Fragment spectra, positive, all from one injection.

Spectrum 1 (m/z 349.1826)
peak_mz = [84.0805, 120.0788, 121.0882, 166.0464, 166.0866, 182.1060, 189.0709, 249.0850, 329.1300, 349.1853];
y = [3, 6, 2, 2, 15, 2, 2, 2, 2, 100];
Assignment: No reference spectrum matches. No confident formula. Fragments with one fitting formula: 84.0805 C5H10N+. Possible markers: 84.0805 (lysine or pipecolate immonium). Elutes at 43 s.

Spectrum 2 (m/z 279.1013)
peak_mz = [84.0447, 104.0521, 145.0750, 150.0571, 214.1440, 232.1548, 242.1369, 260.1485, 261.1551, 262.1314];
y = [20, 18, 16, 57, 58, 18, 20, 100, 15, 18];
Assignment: The ion is C10H19N2O5S+. Some main peaks are unassigned, so the spectrum may be mixed. Elutes at 44 s.

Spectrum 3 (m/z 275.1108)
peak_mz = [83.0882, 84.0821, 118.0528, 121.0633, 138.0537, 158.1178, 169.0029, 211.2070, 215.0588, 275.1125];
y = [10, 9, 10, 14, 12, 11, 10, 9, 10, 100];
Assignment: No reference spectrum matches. No confident formula. Elutes at 46 s.

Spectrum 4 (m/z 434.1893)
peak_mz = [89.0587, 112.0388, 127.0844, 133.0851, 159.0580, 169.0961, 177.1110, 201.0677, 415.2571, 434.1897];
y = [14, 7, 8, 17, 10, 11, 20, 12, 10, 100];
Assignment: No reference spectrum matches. No confident formula. Fragments with one fitting formula: 133.0851 C6H13O3+, 112.0388 C5H6NO2+. Possible markers: 133.0851 (polyethylene glycol unit). Elutes at 47 s.

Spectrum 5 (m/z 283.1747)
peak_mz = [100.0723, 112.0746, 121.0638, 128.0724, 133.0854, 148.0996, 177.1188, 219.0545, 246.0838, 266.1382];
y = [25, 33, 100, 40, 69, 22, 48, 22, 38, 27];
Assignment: Tentative composition C12H27O7+. A better scan would help confirm this. Some main peaks are unassigned, so the spectrum may be mixed. Elutes at 48 s.

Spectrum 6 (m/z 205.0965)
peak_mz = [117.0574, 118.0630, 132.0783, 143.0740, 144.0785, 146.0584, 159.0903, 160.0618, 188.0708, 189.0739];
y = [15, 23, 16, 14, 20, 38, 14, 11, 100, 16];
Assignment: [M+H]+ of C11H12N2O2, probably Tryptophan, NC(Cc1c[nH]c2ccccc12)C(=O)O. Elutes at 49 s.
Possible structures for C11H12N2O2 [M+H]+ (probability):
Tryptophan, NC(Cc1c[nH]c2ccccc12)C(=O)O: 88%
none of these: 12%
Assigned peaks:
117.0574 = C8H7N+•
159.0903 = C10H11N2+ tryptophan immonium
160.0618 = C9H8N2O+•
188.0708 = C11H10NO2+ loss of NH3

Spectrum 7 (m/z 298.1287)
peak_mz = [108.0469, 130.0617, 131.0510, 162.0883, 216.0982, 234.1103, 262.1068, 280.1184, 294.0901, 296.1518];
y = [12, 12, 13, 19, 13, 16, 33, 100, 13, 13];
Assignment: The ion is C14H20NO6+. Elutes at 53 s.

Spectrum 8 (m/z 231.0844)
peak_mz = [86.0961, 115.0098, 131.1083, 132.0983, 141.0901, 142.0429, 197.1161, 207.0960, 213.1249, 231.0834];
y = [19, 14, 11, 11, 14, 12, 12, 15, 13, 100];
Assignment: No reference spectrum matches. No confident formula. Fragments with one fitting formula: 141.0901 C8H13O2+. Elutes at 53 s.

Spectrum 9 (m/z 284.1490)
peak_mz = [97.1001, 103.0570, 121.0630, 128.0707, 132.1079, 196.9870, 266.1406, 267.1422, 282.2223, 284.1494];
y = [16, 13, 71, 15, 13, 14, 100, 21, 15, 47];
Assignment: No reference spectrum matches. No confident formula. Elutes at 56 s.

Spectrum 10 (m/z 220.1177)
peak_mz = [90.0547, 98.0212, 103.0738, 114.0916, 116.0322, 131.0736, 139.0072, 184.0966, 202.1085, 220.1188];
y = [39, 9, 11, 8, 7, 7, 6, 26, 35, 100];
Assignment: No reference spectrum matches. No confident formula. Losses from the precursor: 2 H2O to 184.0966. Fragments with one fitting formula: 90.0547 C3H8NO2+. Elutes at 60 s.

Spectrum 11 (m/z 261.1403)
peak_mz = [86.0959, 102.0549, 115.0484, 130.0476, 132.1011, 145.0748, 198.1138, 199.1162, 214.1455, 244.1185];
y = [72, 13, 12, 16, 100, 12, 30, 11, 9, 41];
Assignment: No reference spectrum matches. No confident formula. Fragments with one fitting formula: 132.1011 C6H14NO2+, 86.0959 C5H12N+. Possible markers: 86.0959 (leucine or isoleucine immonium). Elutes at 74 s.

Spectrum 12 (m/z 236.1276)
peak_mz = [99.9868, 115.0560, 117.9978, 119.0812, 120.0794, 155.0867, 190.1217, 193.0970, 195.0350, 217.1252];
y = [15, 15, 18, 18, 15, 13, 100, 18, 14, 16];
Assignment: Tentative composition C13H18NO3+. A better scan would help confirm this. Elutes at 77 s.

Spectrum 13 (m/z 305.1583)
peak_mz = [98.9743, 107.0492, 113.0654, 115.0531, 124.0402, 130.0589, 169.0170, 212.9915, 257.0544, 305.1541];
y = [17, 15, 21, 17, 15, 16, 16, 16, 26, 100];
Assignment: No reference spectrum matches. No confident formula. Fragments with one fitting formula: 107.0492 C7H7O+. Elutes at 89 s.

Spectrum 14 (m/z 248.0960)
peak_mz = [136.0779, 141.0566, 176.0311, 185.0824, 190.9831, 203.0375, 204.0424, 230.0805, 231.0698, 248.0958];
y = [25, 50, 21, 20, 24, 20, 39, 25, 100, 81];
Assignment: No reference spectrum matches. No confident formula. Losses from the precursor: C2H7N to 203.0375. Elutes at 89 s.

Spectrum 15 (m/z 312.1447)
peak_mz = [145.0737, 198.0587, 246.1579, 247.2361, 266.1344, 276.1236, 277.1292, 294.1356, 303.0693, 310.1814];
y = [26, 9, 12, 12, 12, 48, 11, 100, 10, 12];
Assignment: Tentative composition C15H22NO6+. Elutes at 92 s.

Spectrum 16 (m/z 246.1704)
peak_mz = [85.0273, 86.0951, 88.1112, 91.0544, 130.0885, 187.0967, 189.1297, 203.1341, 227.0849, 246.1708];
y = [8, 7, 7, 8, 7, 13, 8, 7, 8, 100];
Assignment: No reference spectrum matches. No confident formula. Losses from the precursor: C3H9N to 187.0967. Elutes at 97 s.

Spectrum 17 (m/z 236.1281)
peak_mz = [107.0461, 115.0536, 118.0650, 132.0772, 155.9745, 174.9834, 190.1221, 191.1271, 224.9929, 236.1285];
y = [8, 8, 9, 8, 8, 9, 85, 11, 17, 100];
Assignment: Ion C13H18NO3+, likely [M+H]+ of C13H17NO3; structure open. Elutes at 99 s.
Assigned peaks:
115.0536 = C9H7+ loss of C4H11NO3
118.0650 = C8H8N+ loss of C5H10O3
190.1221 = C12H16NO+ loss of CH2O2
236.1285 = C13H18NO3+ (precursor)

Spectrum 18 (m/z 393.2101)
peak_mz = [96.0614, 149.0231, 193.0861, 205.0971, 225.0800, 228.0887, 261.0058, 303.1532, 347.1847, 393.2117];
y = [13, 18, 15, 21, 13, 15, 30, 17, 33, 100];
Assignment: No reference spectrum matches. No confident formula. Elutes at 99 s.

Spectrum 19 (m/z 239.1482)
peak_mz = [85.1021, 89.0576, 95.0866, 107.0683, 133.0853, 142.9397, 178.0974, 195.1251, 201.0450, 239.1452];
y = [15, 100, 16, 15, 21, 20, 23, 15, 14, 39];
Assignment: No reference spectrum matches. No confident formula. Fragments with one fitting formula: 133.0853 C6H13O3+. Possible markers: 133.0853 (polyethylene glycol unit). Elutes at 104 s.

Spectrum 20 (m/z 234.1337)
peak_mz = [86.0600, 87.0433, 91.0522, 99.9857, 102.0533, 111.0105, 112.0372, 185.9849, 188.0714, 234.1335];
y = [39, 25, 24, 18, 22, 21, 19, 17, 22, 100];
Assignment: [M+H]+ of C10H19NO5; a weak lead is Hopantenic acid, CC(C)(CO)C(O)C(=O)NCCCC(=O)O or something close to it. Elutes at 111 s.

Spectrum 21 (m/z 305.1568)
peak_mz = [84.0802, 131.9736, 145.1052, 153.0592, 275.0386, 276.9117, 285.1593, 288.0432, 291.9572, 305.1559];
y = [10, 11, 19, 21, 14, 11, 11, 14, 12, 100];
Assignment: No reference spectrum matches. No confident formula. Fragments with one fitting formula: 84.0802 C5H10N+. Possible markers: 84.0802 (lysine or pipecolate immonium). Elutes at 124 s.

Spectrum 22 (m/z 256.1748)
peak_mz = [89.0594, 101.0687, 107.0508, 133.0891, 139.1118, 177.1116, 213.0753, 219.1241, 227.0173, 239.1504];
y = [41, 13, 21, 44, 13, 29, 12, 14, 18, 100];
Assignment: Tentative composition C10H26NO6+. A better scan would help confirm this. Elutes at 129 s.

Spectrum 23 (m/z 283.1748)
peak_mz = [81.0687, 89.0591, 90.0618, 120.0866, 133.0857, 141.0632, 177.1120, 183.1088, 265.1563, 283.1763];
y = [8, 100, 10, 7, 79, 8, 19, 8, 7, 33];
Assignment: Tentatively Hexaethylene glycol, OCCOCCOCCOCCOCCOCCO (C12H26O7, [M+H]+). Elutes at 138 s.
Possible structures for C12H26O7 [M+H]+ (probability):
Hexaethylene glycol, OCCOCCOCCOCCOCCOCCO: 56%
none of these: 44%
Assigned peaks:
81.0687 = C6H9+
89.0591 = C4H9O2+ loss of C8H18O5
133.0857 = C6H13O3+ loss of C6H14O4
177.1120 = C8H17O4+ loss of C4H10O3
283.1763 = C12H27O7+ (precursor)

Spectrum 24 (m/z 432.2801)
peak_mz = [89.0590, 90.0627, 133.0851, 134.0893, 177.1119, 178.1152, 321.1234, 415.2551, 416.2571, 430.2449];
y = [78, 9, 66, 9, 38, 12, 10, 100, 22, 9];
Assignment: The ion is C18H42NO10+. This ion alone may not settle the call. Elutes at 138 s.
Assigned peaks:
89.0590 = C4H9O2+
133.0851 = C6H13O3+
177.1119 = C8H17O4+

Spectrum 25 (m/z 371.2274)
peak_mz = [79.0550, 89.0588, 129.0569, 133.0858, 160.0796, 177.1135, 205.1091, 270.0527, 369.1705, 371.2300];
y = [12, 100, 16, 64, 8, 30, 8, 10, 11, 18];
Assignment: Tentative composition C16H35O9+. Elutes at 139 s.
Assigned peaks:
89.0588 = C4H9O2+
133.0858 = C6H13O3+
371.2300 = C16H35O9+ (precursor)

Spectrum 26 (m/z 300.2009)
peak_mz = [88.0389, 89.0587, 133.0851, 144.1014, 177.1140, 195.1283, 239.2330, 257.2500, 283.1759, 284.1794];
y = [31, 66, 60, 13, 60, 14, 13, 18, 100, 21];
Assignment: Tentative composition C12H30NO7+. A better scan would help confirm this. Elutes at 139 s.

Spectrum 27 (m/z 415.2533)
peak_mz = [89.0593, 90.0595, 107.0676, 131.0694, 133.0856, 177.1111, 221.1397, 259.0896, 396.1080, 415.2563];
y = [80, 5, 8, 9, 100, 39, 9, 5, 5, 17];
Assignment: [M+H]+ of C18H38O10, probably Nonaethylene glycol, OCCOCCOCCOCCOCCOCCOCCOCCOCCO. Class: Organooxygen compounds. A better scan would help confirm this. Elutes at 141 s.
Possible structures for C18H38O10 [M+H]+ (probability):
Nonaethylene glycol, OCCOCCOCCOCCOCCOCCOCCOCCOCCO: 89%
none of these: 11%
Assigned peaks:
89.0593 = C4H9O2+ (*CCOCCO)
131.0694 = C6H11O3+
133.0856 = C6H13O3+ (*CCOCCOCCO)
177.1111 = C8H17O4+ (*CCOCCOCCOCCO)
415.2563 = C18H39O10+ (precursor)

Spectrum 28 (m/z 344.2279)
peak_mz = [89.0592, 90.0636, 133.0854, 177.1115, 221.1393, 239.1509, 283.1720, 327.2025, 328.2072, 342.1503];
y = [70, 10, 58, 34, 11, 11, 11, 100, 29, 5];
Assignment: The ion is C14H34NO8+. A better scan would help confirm this. Elutes at 144 s.
Assigned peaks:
89.0592 = C4H9O2+
133.0854 = C6H13O3+
177.1115 = C8H17O4+ loss of C6H17NO4
239.1509 = C13H21NO3+•

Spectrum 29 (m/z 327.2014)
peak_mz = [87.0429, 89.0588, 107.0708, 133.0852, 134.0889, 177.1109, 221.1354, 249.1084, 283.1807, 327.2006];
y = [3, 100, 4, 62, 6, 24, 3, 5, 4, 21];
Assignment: Best structure, with high confidence: heptaethylene glycol, OCCOCCOCCOCCOCCOCCOCCO (C14H30O8, [M+H]+). A better scan would help confirm this. Elutes at 145 s.
Possible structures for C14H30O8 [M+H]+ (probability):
heptaethylene glycol, OCCOCCOCCOCCOCCOCCOCCO: 92%
none of these: 8%
Assigned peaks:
89.0588 = C4H9O2+ (*CCOCCO)
107.0708 = C4H11O3+ (*OCCOCCO)
133.0852 = C6H13O3+ (*CCOCCOCCO)
177.1109 = C8H17O4+ (*CCOCCOCCOCCO)
327.2006 = C14H31O8+ (precursor)

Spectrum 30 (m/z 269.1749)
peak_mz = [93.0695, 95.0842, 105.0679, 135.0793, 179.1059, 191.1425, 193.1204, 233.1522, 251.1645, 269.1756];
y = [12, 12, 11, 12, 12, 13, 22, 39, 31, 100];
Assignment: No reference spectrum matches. No confident formula. Losses from the precursor: H2O to 251.1645, 2 H2O to 233.1522. Fragments with one fitting formula: 93.0695 C7H9+. Elutes at 150 s.

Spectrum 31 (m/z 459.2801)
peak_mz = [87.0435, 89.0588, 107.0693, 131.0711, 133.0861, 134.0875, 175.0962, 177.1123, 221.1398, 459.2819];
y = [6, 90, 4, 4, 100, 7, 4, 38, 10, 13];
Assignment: [M+H]+ of C20H42O11, probably decaethylene glycol, OCCOCCOCCOCCOCCOCCOCCOCCOCCOCCO. Elutes at 152 s.
Possible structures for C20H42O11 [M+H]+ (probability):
decaethylene glycol, OCCOCCOCCOCCOCCOCCOCCOCCOCCOCCO: 89%
none of these: 11%
Assigned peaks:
87.0435 = C4H7O2+
89.0588 = C4H9O2+ (*CCOCCO)
133.0861 = C6H13O3+ (*CCOCCOCCO)
175.0962 = C8H15O4+
177.1123 = C8H17O4+ (*CCOCCOCCOCCO)
459.2819 = C20H43O11+ (precursor)

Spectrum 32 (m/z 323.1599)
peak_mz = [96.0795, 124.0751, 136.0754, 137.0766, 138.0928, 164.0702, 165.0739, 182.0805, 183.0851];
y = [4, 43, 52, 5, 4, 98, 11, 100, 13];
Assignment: Tentative composition C16H23N2O5+. Elutes at 156 s.
Assigned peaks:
124.0751 = C7H10NO+ loss of C9H13NO4
136.0754 = C8H10NO+ loss of C8H13NO4
164.0702 = C9H10NO2+ loss of C7H13NO3
182.0805 = C9H12NO3+ loss of C7H11NO2

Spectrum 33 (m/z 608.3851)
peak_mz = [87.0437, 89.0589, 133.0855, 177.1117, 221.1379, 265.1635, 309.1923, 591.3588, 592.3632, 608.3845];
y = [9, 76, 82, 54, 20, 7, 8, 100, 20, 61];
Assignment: The ion is C26H58NO14+. Elutes at 159 s.
Assigned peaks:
87.0437 = C4H7O2+
89.0589 = C4H9O2+
133.0855 = C6H13O3+
177.1117 = C8H17O4+
221.1379 = C10H21O5+
265.1635 = C12H25O6+
608.3845 = C26H58NO14+ (precursor)

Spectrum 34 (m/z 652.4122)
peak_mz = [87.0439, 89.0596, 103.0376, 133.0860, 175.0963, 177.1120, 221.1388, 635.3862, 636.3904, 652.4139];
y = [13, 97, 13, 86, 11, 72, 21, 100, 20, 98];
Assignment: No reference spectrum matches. No confident formula. Fragments with one fitting formula: 133.0860 C6H13O3+, 89.0596 C4H9O2+, 87.0439 C4H7O2+. Possible markers: 133.0860 (polyethylene glycol unit), 89.0596 (polyethylene glycol unit). Elutes at 163 s.

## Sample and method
Organism: Homo sapiens
Mass spectrometer: maXis
Run details: material: feces (swab extract); extract: 90% ethanol; method: RP C18 LC-MS/MS positive, maXis qTOF
Data set: AMG 500 antibiotics 09222016
Accession: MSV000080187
